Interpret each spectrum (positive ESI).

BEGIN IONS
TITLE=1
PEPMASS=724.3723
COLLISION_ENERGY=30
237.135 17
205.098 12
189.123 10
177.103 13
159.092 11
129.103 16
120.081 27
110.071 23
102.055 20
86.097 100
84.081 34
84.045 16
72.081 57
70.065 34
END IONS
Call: Low-mass fragments fit 129.103 C6H13N2O+, 120.081 C8H10N+, 110.071 C5H8N3+, 102.055 C4H8NO2+, 86.097 C5H12N+, 84.045 C4H6NO+, 72.081 C4H10N+, 70.065 C4H8N+. Formula: undetermined. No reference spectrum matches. The spectrum may be mixed. It comes off at 651 s.

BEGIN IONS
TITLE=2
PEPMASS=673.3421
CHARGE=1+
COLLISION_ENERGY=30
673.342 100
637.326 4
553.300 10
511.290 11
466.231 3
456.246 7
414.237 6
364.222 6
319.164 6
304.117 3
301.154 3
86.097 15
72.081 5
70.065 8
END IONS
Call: Tentative composition C32H50N4NaO10+. It comes off at 652 s.
Fragment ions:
- 673.342 = C32H50N4NaO10+ precursor
- 466.231 = C24H33N3NaO5+
- 456.246 = C23H35N3NaO5+
- 414.237 = C21H33N3NaO4+
- 364.222 = C17H31N3NaO4+
- 301.154 = C17H21N2O3+
- 86.097 = C5H12N+
- 72.081 = C4H10N+
- 70.065 = C4H8N+

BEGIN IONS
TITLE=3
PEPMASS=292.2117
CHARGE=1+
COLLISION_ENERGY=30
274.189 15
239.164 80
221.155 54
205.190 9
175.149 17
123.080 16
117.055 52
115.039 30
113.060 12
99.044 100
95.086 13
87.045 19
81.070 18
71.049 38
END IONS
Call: Tentatively the lipid FA 14:1;O3 (C14H26O5, [M+NH4]+). It comes off at 652 s.
Fragment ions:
- 239.164 = C14H23O3+
- 221.155 = C14H21O2+
- 175.149 = C13H19+
- 123.080 = C8H11O+
- 117.055 = C5H9O3+
- 115.039 = C5H7O3+
- 113.060 = C6H9O2+
- 99.044 = C5H7O2+
- 95.086 = C7H11+
- 87.045 = C4H7O2+
- 81.070 = C6H9+
- 71.049 = C4H7O+

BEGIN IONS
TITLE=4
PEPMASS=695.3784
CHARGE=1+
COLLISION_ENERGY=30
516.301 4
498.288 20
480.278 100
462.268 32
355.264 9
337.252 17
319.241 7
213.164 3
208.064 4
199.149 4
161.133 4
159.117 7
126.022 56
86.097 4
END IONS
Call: C32H59N2O12S+; most likely C32H55NO12S as [M+NH4]+. No structure assigned. It comes off at 652 s.

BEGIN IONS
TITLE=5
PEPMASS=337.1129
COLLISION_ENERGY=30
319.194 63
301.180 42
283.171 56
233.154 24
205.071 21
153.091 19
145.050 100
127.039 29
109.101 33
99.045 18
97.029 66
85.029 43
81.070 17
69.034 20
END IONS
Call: Tentative composition C13H21O10+. It comes off at 654 s.
Fragment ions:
- 205.071 = C8H13O6+
- 153.091 = C9H13O2+
- 145.050 = C6H9O4+
- 127.039 = C6H7O3+
- 109.101 = C8H13+
- 99.045 = C5H7O2+
- 97.029 = C5H5O2+
- 85.029 = C4H5O2+
- 81.070 = C6H9+
- 69.034 = C4H5O+

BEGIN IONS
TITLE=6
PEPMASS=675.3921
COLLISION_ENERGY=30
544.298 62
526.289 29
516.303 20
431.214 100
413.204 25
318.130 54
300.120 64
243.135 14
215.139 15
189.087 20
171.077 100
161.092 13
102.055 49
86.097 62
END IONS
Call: C30H55N6O11+; most likely C30H54N6O11 as [M+H]+. No structure assigned. Likely class: Carboxylic acids and derivatives. It comes off at 654 s.
Fragment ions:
- 544.298 = C24H42N5O9+
- 526.289 = C24H40N5O8+
- 516.303 = C23H42N5O8+
- 431.214 = C18H31N4O8+
- 413.204 = C18H29N4O7+
- 318.130 = C12H20N3O7+
- 300.120 = C12H18N3O6+
- 215.139 = C10H19N2O3+
- 189.087 = C7H13N2O4+
- 171.077 = C7H11N2O3+
- 161.092 = C6H13N2O3+
- 102.055 = C4H8NO2+
- 86.097 = C5H12N+

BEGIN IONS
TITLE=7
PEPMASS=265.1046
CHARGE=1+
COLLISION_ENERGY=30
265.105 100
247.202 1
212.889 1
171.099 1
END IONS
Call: Ion formula C12H18NaO5+; adduct and structure open. This ion alone may not settle the call. It comes off at 654 s.

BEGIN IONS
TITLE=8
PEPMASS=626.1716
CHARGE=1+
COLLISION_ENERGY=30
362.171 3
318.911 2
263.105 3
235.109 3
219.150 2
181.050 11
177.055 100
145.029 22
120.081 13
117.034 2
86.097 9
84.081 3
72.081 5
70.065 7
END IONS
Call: C27H32NO16+; most likely C27H28O16 as [M+NH4]+. No structure assigned. It comes off at 656 s.
Fragment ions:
- 181.050 = C9H9O4+
- 177.055 = C10H9O3+
- 145.029 = C9H5O2+

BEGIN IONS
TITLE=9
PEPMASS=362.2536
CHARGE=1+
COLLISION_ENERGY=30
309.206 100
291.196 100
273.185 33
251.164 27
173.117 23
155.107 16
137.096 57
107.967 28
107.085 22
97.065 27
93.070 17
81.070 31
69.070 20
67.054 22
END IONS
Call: [M+NH4]+ of C18H32O6; a weak lead is delta14-9-PhytoF, CCC(O)C=CC(O)C1CC(O)C(CCCCCCCC(=O)O)O1 or something close to it. It comes off at 657 s.
Possible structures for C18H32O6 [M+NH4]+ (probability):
- delta14-10-PhytoF, CCC(O)C=CC1OC(C(O)CCCCCCCC(=O)O)CC1O (13%)
- delta14-9-PhytoF, CCC(O)C=CC(O)C1CC(O)C(CCCCCCCC(=O)O)O1 (9%)
- delta10-13-PhytoF, CCC1OC(C(O)C=CC(O)CCCCCCCC(=O)O)CC1O (4%)
- FA 18:2+4O, CCC(O)C1CC(O)C(C=CC(O)CCCCCCCC(=O)O)O1 (4%)
- something else (70%)
Fragment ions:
- 309.206 = C18H29O4+
- 291.196 = C18H27O3+
- 273.185 = C18H25O2+
- 251.164 = C15H23O3+
- 173.117 = C9H17O3+
- 155.107 = C9H15O2+
- 137.096 = C9H13O+
- 107.085 = C8H11+
- 97.065 = C6H9O+
- 93.070 = C7H9+
- 81.070 = C6H9+
- 69.070 = C5H9+
- 67.054 = C5H7+

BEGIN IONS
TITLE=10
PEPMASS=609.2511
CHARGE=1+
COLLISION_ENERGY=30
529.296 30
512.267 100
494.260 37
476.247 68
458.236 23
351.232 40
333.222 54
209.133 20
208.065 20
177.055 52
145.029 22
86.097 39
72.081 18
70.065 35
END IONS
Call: Neutral losses: SO3 to 529.296. Low-mass fragments fit 72.081 C4H10N+, 70.065 C4H8N+. Formula: undetermined. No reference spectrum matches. It comes off at 658 s.

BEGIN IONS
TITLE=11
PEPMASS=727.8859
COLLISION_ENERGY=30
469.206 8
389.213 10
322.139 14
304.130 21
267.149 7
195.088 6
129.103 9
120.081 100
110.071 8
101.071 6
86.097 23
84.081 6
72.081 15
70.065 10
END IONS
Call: Low-mass fragments fit 129.103 C6H13N2O+, 120.081 C8H10N+, 110.071 C5H8N3+, 101.071 C4H9N2O+, 86.097 C5H12N+, 84.081 C5H10N+, 72.081 C4H10N+, 70.065 C4H8N+. Formula: undetermined. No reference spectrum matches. The spectrum may be mixed. It comes off at 660 s.

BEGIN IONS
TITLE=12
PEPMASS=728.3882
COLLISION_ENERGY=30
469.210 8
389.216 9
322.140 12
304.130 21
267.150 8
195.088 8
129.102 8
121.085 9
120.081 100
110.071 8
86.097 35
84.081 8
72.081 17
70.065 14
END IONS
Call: Low-mass fragments fit 129.102 C6H13N2O+, 120.081 C8H10N+, 110.071 C5H8N3+, 86.097 C5H12N+, 84.081 C5H10N+, 72.081 C4H10N+, 70.065 C4H8N+. Formula: undetermined. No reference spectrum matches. The spectrum may be mixed. It comes off at 660 s.

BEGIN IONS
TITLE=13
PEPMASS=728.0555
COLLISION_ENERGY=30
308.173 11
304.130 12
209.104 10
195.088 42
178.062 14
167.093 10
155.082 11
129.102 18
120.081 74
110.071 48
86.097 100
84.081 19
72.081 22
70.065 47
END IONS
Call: Low-mass fragments fit 167.093 C7H11N4O+, 155.082 C7H11N2O2+, 129.102 C6H13N2O+, 120.081 C8H10N+, 110.071 C5H8N3+, 86.097 C5H12N+, 84.081 C5H10N+, 72.081 C4H10N+, 70.065 C4H8N+. Formula: undetermined. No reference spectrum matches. The spectrum may be mixed. It comes off at 661 s.

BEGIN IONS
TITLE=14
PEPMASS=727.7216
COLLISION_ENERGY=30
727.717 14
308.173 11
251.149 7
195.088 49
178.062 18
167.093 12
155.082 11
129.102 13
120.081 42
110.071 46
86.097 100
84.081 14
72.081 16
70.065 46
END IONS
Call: Low-mass fragments fit 167.093 C7H11N4O+, 155.082 C7H11N2O2+, 129.102 C6H13N2O+, 120.081 C8H10N+, 110.071 C5H8N3+, 86.097 C5H12N+, 84.081 C5H10N+, 72.081 C4H10N+, 70.065 C4H8N+. Formula: undetermined. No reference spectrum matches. The spectrum may be mixed. It comes off at 662 s.

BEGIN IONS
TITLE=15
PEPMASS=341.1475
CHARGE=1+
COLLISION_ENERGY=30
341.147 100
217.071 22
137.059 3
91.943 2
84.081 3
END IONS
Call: Tentative composition C17H22N2NaO4+. It comes off at 662 s.
Fragment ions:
- 341.147 = C17H22N2NaO4+ precursor
- 217.071 = C10H12NNaO3+•
- 137.059 = C8H9O2+
- 84.081 = C5H10N+

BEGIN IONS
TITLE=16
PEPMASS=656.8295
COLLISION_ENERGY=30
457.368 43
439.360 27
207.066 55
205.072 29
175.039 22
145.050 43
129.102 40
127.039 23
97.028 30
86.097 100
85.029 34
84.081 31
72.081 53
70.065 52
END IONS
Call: Low-mass fragments fit 129.102 C6H13N2O+, 127.039 C6H7O3+, 97.028 C5H5O2+, 86.097 C5H12N+, 85.029 C4H5O2+, 72.081 C4H10N+, 70.065 C4H8N+. Formula: undetermined. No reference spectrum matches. It comes off at 663 s.

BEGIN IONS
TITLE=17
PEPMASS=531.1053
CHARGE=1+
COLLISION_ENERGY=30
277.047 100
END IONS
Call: Tentative composition C30H20NaO8+. A better scan would help confirm this. It comes off at 664 s.
Fragment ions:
- 277.047 = C15H10NaO4+

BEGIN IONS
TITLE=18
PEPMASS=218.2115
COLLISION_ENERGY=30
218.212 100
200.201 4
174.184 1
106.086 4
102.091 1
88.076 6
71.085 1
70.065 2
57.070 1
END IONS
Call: [M+H]+ of C12H27NO2; best candidate, uncertain: 2-[2-hydroxyethyl(octyl)amino]ethanol, CCCCCCCCN(CCO)CCO. Likely class: Organonitrogen compounds. It comes off at 664 s.
Possible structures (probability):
- 2-[2-hydroxyethyl(octyl)amino]ethanol, CCCCCCCCN(CCO)CCO as [M+H]+ (60%)
- Dodecanoic acid, CCCCCCCCCCCC(=O)O as [M+NH4]+ (7%)
- something else (33%)
Fragment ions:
- 218.212 = C12H28NO2+ precursor
- 200.201 = C12H26NO+
- 106.086 = C4H12NO2+
- 102.091 = C5H12NO+
- 88.076 = C4H10NO+
- 71.085 = C5H11+
- 70.065 = C4H8N+
- 57.070 = C4H9+

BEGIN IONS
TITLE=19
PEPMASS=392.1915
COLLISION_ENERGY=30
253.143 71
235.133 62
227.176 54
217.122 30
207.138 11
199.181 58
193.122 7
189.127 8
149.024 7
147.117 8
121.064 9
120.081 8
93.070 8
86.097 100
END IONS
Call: Tentative composition C17H30NO9+. A better scan would help confirm this. It comes off at 665 s.
Fragment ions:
- 253.143 = C14H21O4+
- 235.133 = C14H19O3+
- 217.122 = C14H17O2+
- 207.138 = C13H19O2+
- 193.122 = C12H17O2+
- 189.127 = C13H17O+
- 149.024 = C8H5O3+
- 147.117 = C11H15+
- 121.064 = C8H9O+
- 93.070 = C7H9+

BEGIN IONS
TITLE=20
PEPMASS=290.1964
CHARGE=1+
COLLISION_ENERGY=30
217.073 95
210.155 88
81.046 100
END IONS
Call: Tentative composition C14H28NO5+. This ion alone may not settle the call. Much of the strong signal is not assigned to this ion. It comes off at 667 s.

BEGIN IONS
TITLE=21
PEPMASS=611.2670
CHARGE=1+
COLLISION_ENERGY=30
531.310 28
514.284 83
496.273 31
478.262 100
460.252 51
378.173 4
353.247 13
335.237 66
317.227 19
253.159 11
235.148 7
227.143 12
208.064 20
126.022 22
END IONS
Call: C26H47N2O10S2+; most likely C26H43NO10S2 as [M+NH4]+. No structure assigned. It comes off at 668 s.
Possible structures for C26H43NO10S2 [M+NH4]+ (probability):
- CC(CCC(=O)NCCS(=O)(=O)O)C1CCC2C3C(O)CC4CC(OS(=O)(=O)O)CCC4(C)C3CC(=O)C12C (in silico) (16%)
- CC(CCC(=O)NCCS(=O)(=O)O)C1CCC2C3C(OS(=O)(=O)O)CC4CC(O)CCC4(C)C3CC(=O)C12C (in silico) (3%)
- something else (81%)
Fragment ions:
- 531.310 = C26H47N2O7S+
- 514.284 = C26H44NO7S+
- 227.143 = C16H19O+
- 208.064 = C7H14NO4S+
- 126.022 = C2H8NO3S+

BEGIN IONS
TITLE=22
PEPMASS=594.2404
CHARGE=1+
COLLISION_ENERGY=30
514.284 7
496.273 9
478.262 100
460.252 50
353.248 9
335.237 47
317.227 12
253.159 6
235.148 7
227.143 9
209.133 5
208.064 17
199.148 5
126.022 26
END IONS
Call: C26H44NO10S2+; most likely C26H43NO10S2 as [M+H]+. No structure assigned. It comes off at 669 s.

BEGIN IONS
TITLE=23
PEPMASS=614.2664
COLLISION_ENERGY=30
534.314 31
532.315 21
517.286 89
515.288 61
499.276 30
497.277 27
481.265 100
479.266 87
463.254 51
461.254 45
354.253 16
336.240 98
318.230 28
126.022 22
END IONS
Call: Ranked ion formulas (unconfirmed): C33H39F3N3O3S+ (score 0.42, explains 91%). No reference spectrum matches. It comes off at 669 s.

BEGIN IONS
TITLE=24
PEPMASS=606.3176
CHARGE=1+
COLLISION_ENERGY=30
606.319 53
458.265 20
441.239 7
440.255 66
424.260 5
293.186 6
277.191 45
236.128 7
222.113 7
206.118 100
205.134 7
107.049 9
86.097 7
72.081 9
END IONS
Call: Low-mass fragments fit 107.049 C7H7O+, 72.081 C4H10N+. Ranked ion formulas (unconfirmed): C34H44N3O7+ (score 0.41, explains 96%). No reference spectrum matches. It comes off at 670 s.

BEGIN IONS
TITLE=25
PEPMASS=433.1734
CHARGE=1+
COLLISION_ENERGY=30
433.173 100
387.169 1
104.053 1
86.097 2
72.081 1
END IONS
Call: Tentative composition C23H26N2NaO5+. A better scan would help confirm this. It comes off at 671 s.
Fragment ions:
- 433.173 = C23H26N2NaO5+ precursor
- 387.169 = C22H24N2NaO3+
- 86.097 = C5H12N+
- 72.081 = C4H10N+

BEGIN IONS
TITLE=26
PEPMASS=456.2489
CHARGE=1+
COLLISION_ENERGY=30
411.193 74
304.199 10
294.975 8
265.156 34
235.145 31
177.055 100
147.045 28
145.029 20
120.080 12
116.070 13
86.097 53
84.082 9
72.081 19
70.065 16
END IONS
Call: Tentative composition C25H34N3O5+. It comes off at 671 s.
Fragment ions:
- 411.193 = C23H27N2O5+
- 265.156 = C14H21N2O3+
- 235.145 = C13H19N2O2+
- 177.055 = C10H9O3+
- 147.045 = C9H7O2+
- 145.029 = C9H5O2+
- 120.080 = C8H10N+
- 116.070 = C5H10NO2+
- 86.097 = C5H12N+
- 84.082 = C5H10N+
- 72.081 = C4H10N+
- 70.065 = C4H8N+

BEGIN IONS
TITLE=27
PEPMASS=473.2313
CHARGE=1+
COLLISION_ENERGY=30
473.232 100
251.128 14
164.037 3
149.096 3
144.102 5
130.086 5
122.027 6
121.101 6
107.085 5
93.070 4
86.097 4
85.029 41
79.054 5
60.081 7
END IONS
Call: Tentative composition C22H37N2O7S+. It comes off at 671 s.
Possible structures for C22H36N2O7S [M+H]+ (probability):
- CCC=CCC=CC(CC(=O)OC(CC(=O)[O-])C[N+](C)(C)C)SCC(NC(C)=O)C(=O)O (in silico) (13%)
- something else (87%)
Fragment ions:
- 473.232 = C22H37N2O7S+ precursor
- 251.128 = C14H19O4+
- 164.037 = C5H10NO3S+
- 149.096 = C10H13O+
- 144.102 = C7H14NO2+
- 130.086 = C6H12NO2+
- 122.027 = C3H8NO2S+
- 121.101 = C9H13+
- 107.085 = C8H11+
- 93.070 = C7H9+
- 86.097 = C5H12N+
- 85.029 = C4H5O2+
- 79.054 = C6H7+
- 60.081 = C3H10N+

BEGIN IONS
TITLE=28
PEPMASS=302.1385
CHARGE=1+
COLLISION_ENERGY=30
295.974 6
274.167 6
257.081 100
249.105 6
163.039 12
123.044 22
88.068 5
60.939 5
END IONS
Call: Ion formula C17H20NO4+; adduct and structure open. A better scan would help confirm this. It comes off at 671 s.
Fragment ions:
- 257.081 = C15H13O4+
- 163.039 = C9H7O3+
- 123.044 = C7H7O2+

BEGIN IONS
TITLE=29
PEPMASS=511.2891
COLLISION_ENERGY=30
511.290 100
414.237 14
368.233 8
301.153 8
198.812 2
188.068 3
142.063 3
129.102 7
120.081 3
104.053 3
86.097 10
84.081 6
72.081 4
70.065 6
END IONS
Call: Tentative composition C26H40N4NaO5+. It comes off at 673 s.
Fragment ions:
- 511.290 = C26H40N4NaO5+ precursor
- 414.237 = C21H33N3NaO4+
- 368.233 = C22H30N3O2+
- 301.153 = C15H22N2NaO3+
- 188.068 = C9H11NNaO2+
- 142.063 = C8H9NNa+
- 129.102 = C6H13N2O+
- 120.081 = C8H10N+
- 86.097 = C5H12N+
- 84.081 = C5H10N+
- 72.081 = C4H10N+
- 70.065 = C4H8N+

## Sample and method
MS platform: Thermo Q Exactive Orbitrap
Run type: pooled QC
Sample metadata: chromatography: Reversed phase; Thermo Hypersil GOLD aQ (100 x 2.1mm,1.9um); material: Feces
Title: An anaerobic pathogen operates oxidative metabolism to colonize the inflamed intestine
